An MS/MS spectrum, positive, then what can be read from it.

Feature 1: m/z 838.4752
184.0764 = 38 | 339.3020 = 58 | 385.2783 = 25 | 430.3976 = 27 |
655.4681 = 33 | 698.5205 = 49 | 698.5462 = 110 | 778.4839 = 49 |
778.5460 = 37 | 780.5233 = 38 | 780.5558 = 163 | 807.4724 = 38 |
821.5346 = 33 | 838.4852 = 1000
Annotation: Best ion formula, uncertain: C48H69KN3O7+. This ion alone may not settle the call. Observed at 5.1 min.

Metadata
Species named by the depositors: Homo sapiens
Study design: Plasma from patients in an intensive weight management clinic was profiled by untargeted metabolomics. Patients differed in glycemic status (normoglycemic, pre-diabetic, diabetic) and in the presence of neuropathy. The design supports comparing these groups.
Sample: neuropathy: Neuropathy; clinical group: Pre-diabetic; method: reversed-phase LC-MS QTOF positive mode
Study: Metabolomics Workbench ST000744 - GNPS - Metabolomics of intensive weight management clinic (IWMC) weight loss
Repository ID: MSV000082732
